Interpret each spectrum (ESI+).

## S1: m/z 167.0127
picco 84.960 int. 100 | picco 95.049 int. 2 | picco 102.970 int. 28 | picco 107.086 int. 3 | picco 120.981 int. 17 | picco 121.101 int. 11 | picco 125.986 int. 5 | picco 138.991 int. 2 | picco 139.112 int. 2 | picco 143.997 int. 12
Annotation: Reads as inorganic or metal-containing ion. Confidence 0.80. Elutes at 6.8 min.

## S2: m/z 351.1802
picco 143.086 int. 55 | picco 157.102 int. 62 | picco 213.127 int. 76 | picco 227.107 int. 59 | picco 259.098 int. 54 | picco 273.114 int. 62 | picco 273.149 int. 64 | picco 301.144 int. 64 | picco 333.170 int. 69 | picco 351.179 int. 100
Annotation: C19H27O6+; most likely C19H26O6 as [M+H]+. No structure assigned. Confidence 0.86. Elutes at 6.9 min.
Peak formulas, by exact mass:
143.086 = C11H11+
157.102 = C12H13+
213.127 = C15H17O+
273.149 = C17H21O3+ (loss of C2H6O3)
301.144 = C18H21O4+ (loss of CH6O2)
333.170 = C19H25O5+ (loss of H2O)
351.179 = precursor

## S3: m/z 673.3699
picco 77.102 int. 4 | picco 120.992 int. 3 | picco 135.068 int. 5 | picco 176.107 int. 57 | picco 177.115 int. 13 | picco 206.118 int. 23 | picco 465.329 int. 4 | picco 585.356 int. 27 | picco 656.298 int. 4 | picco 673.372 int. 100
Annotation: Candidate ion formulas, none certain: C36H53N2O10+ (87% of fragment height). Elutes at 6.9 min.

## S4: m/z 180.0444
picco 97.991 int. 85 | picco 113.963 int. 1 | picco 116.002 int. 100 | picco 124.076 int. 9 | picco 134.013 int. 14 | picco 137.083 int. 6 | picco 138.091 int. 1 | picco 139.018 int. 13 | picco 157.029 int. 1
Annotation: Likely calcium adduct ion: CaC6H10N3O+. Confidence 0.90. Elutes at 7.0 min.

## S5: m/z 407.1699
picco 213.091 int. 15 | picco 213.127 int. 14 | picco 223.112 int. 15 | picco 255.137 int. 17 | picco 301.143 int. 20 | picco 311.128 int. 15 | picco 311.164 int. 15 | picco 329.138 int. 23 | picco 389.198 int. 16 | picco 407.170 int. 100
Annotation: C21H27O8+; most likely C21H26O8 as [M+H]+. No structure assigned. Confidence 0.84. Elutes at 7.1 min.
Peak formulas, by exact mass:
213.091 = C14H13O2+
213.127 = C15H17O+
223.112 = C16H15O+
255.137 = C17H19O2+
301.143 = C18H21O4+
311.128 = C19H19O4+ (loss of C2H8O4)
311.164 = C20H23O3+ (loss of CH4O5)
329.138 = C19H21O5+ (loss of C2H6O3)
407.170 = precursor

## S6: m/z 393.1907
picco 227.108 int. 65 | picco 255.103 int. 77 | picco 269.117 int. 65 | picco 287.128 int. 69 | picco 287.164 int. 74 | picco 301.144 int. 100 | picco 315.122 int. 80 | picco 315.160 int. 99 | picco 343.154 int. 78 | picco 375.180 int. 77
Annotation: C21H29O7+; most likely C21H28O7 as [M+H]+. No structure assigned. Confidence 0.72. Elutes at 7.2 min.
Peak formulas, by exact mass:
287.128 = C17H19O4+
287.164 = C18H23O3+
301.144 = C18H21O4+ (loss of C3H8O3)
315.122 = C18H19O5+ (loss of C3H10O2)
315.160 = C19H23O4+ (loss of C2H6O3)
343.154 = C20H23O5+ (loss of CH6O2)
375.180 = C21H27O6+ (loss of H2O)

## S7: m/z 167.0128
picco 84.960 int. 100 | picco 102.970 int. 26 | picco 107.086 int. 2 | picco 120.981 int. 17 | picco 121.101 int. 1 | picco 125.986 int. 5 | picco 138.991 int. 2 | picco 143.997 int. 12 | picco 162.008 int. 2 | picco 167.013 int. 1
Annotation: Reads as inorganic or metal-containing ion. Confidence 0.80. Elutes at 7.2 min.

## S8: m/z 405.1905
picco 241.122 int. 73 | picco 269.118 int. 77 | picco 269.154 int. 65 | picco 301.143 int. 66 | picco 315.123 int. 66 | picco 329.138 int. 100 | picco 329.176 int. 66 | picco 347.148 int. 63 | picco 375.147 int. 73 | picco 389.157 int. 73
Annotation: C22H29O7+; most likely C22H28O7 as [M+H]+. No structure assigned. Confidence 0.81. Elutes at 7.3 min.
Peak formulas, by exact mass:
241.122 = C16H17O2+
269.118 = C17H17O3+
269.154 = C18H21O2+
301.143 = C18H21O4+
315.123 = C18H19O5+ (loss of C4H10O2)
329.138 = C19H21O5+ (loss of C3H8O2)
329.176 = C20H25O4+ (loss of C2H4O3)
347.148 = C19H23O6+ (loss of C3H6O)

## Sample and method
Source given for the study: environmental samples
MS platform: Q Exactive
Preparation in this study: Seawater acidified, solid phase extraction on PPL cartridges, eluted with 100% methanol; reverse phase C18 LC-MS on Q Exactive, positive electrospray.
Extract: solid phase extraction (PPL), methanol
Material: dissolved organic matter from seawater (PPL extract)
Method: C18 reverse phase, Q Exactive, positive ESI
Study: Lab ETNP 2017 and 2018
Accession: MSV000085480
